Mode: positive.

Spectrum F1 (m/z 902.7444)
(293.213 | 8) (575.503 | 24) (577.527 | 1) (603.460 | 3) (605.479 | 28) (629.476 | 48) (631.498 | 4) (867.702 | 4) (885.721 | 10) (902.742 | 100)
Best ion formula, uncertain: C55H100NO8+. RT = 525 s.
Peaks: 293.213: C21H27N+•; 575.503: C37H67O4+; 603.460: C37H63O6+; 605.479: C37H65O6+; 629.476: C39H65O6+; 885.721: C55H97O8+ (NH3 lost); 902.742: precursor

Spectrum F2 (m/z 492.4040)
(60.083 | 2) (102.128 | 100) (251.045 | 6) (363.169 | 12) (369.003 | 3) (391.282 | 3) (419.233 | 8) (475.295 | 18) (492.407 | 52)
Small ions: 102.128 C6H16N+. Candidate ion formulas, none certain: C30H54NO4+, score 0.44. RT = 526 s

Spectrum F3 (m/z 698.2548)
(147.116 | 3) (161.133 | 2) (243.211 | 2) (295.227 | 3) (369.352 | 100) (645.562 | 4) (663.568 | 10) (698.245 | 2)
Reads as siloxane background ion. A better scan would help confirm this. RT = 527 s

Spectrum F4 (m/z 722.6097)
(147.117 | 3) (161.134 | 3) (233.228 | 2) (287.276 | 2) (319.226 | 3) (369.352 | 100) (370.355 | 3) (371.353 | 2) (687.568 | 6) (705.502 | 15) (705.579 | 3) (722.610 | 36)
Probably CE 20:4;O2, C47H76O4, as [M+NH4]+. RT = 530 s.
Peaks: 369.352: C27H45+; 687.568: C47H75O3+ (H2O + NH3 lost); 722.610: precursor

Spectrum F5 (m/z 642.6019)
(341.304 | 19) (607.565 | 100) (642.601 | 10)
Best ion formula, uncertain: C39H80NO5+. RT = 534 s.
Peaks: 341.304: C21H41O3+; 607.565: C39H75O4+ (H2O + NH3 lost); 642.601: precursor

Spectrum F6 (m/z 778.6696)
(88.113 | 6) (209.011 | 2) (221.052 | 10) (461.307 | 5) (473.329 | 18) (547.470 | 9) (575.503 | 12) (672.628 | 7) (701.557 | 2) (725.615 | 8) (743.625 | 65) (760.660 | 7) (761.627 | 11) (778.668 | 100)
Losses from the precursor: H2O to 760.660. Small ions: 88.113 C5H14N+. RT = 535 s

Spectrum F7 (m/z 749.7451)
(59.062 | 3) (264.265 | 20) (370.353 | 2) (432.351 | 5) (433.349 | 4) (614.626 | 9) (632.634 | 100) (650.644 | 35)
Candidate ion formulas, none certain: C48H97N2O3+, score 0.08. RT = 540 s

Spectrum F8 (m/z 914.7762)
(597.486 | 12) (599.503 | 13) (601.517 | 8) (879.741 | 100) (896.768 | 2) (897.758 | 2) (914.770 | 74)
Losses from the precursor: H2O + NH3 to 879.741. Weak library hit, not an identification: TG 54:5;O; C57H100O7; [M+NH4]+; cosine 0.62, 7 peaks. RT = 544 s

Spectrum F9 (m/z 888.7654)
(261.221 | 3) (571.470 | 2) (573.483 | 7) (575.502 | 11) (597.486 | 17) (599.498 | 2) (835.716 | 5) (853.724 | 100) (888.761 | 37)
Ion C55H102NO7+, likely [M+NH4]+ of C55H98O7; structure open. Class: Glycerolipids. RT = 546 s.
Peaks: 575.502: C37H67O4+; 835.716: C55H95O5+ (2 H2O + NH3 lost); 853.724: C55H97O6+ (H2O + NH3 lost); 888.761: precursor

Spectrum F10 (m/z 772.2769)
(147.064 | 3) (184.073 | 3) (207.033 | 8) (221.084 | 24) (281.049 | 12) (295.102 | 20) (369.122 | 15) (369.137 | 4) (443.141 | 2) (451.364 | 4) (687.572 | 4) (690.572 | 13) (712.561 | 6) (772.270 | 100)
Reads as siloxane background ion. RT = 551 s

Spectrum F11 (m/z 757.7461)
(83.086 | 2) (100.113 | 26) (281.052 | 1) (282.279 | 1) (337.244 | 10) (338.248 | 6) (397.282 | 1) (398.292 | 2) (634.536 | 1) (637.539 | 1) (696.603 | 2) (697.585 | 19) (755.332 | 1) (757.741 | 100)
Small ions: 100.113 C6H14N+, 83.086 C6H11+. RT = 558 s

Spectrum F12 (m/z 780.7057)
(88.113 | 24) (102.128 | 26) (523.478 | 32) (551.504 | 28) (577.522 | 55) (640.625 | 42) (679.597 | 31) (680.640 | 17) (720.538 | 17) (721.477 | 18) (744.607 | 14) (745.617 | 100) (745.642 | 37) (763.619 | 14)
Best ion formula, uncertain: C48H94NO6+. RT = 558 s

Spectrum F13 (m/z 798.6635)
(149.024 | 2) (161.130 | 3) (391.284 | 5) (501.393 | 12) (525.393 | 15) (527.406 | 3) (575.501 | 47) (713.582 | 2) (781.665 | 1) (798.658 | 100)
Best ion formula, uncertain: C50H88NO6+. RT = 566 s.
Peaks: 391.284: C24H39O4+; 501.393: C32H53O4+; 525.393: C34H53O4+; 575.501: C37H67O4+; 798.658: precursor

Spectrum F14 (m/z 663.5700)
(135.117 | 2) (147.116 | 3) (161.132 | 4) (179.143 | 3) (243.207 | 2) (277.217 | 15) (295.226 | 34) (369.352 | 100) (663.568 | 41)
Ion C45H75O3+, likely [M+H]+ of C45H74O3; structure open. RT = 572 s.
Peaks: 277.217: C18H29O2+; 295.226: C18H31O3+; 369.352: C27H45+; 663.568: precursor
Possible structures for C45H74O3 [M+H]+ (probability): CCCCCc1oc(CCCCCCC(=O)OC2CCC3(C)C(=CCC4C3CCC3(C)C(C(C)CCCC(C)C)CCC43)C2)c(C)c1C: 14%; something else: 86%

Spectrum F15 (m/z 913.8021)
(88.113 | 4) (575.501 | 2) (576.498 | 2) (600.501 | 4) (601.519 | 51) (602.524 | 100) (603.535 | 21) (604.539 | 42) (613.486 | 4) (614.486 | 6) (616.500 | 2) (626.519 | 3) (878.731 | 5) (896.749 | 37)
Best ion formula, uncertain: C58H106NO6+. RT = 592 s

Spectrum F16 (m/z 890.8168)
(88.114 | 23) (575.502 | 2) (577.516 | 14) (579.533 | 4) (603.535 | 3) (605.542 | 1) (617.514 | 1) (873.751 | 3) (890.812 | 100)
The ion is C56H108NO6+. A better scan would help confirm this. RT = 612 s

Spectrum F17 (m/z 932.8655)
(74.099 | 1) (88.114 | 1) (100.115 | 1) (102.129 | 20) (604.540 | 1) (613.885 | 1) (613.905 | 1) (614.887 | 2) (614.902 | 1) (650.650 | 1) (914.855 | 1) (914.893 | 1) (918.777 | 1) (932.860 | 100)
Best ion formula, uncertain: C59H114NO6+. A better scan would help confirm this. RT = 627 s

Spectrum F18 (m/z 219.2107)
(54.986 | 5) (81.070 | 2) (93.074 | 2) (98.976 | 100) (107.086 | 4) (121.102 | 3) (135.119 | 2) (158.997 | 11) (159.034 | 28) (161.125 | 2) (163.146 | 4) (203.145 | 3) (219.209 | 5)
Best ion formula, uncertain: C16H27+. A better scan would help confirm this. Some main peaks are unassigned, so the spectrum may be mixed. RT = 646 s

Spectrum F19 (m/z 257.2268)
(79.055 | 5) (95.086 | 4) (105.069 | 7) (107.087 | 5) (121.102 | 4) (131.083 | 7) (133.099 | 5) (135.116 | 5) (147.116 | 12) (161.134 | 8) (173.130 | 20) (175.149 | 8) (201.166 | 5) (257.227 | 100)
The ion is C19H29+. RT = 646 s

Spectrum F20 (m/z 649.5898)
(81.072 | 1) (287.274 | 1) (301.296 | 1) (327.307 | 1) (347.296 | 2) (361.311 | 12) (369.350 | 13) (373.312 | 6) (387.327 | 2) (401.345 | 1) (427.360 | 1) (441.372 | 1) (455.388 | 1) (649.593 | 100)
A weak lead: CE 18:2, C45H76O2, [M+H]+. RT = 647 s.
Peaks: 287.274: C21H35+; 327.307: C24H39+; 347.296: C23H39O2+; 361.311: C24H41O2+; 369.350: C27H45+; 373.312: C25H41O2+; 387.327: C26H43O2+; 441.372: C30H49O2+; 455.388: C31H51O2+ (C14H26 lost); 649.593: precursor

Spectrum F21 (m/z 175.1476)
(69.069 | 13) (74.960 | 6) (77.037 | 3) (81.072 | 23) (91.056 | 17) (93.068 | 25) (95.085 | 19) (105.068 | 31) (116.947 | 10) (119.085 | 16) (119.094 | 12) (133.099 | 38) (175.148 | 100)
Best ion formula, uncertain: C13H19+. Possibly formed in the source. RT = 661 s

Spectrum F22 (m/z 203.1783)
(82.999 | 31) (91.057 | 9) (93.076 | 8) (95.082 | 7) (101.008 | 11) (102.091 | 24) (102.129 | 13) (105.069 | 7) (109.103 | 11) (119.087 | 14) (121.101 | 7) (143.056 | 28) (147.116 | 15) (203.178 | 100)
Best ion formula, uncertain: C15H23+. This spectrum alone may not be enough to confirm it. RT = 661 s

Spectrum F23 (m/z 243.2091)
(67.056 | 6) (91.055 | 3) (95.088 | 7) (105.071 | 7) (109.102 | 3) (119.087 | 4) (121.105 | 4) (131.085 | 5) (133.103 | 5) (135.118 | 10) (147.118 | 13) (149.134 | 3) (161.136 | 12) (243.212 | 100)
Best ion formula, uncertain: C18H27+. A better scan would help confirm this. RT = 661 s

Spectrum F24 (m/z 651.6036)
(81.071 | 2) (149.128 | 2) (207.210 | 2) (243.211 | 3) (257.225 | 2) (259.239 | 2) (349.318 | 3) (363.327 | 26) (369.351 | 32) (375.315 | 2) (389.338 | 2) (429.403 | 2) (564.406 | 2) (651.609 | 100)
A weak lead: CE 18:1, C45H78O2, [M+H]+. RT = 663 s.
Peaks: 81.071: C6H9+; 207.210: C15H27+; 243.211: C18H27+; 257.225: C19H29+; 363.327: C24H43O2+; 369.351: C27H45+; 651.609: precursor

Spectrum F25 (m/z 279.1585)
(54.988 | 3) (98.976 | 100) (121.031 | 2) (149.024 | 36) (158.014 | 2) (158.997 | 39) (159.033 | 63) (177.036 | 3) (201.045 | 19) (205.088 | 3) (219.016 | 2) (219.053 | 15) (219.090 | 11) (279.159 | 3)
Reads as calcium adduct ion (CaC10H27N2O4+). RT = 674 s

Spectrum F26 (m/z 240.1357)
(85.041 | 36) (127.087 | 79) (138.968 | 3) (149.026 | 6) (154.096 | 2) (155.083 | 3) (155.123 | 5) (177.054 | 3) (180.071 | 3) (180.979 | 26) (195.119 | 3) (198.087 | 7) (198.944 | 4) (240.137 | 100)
Small ions: 127.087 C6H11N2O+, 85.041 C3H5N2O+. RT = 679 s

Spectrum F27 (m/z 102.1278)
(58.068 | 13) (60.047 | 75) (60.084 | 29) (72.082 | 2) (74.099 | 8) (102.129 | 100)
Best ion formula, uncertain: C6H16N+. Some main peaks are unassigned, so the spectrum may be mixed. RT = 684 s

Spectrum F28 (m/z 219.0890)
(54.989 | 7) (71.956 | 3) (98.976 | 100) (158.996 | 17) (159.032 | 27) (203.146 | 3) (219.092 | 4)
Reads as metal adduct ion. RT = 692 s

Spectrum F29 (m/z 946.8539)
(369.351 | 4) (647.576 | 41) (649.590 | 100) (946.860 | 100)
Best ion formula, uncertain: C63H112NO4+. RT = 703 s.
Peaks: 369.351: C27H45+; 647.576: C45H75O2+; 649.590: C45H77O2+; 946.860: precursor
Possible structures for C63H108O4 [M+NH4]+ (probability): CCCCCC=CCC=CCCCCCCCC(=O)OC(CC=CCCCCCCCC(=O)OC1CCC2(C)C(=CCC3C2CCC2(C)C(C(C)CCCC(C)C)CCC32)C1)CCCCCC (in silico): 20%; something else: 80%

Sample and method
Study organism: Homo sapiens
Study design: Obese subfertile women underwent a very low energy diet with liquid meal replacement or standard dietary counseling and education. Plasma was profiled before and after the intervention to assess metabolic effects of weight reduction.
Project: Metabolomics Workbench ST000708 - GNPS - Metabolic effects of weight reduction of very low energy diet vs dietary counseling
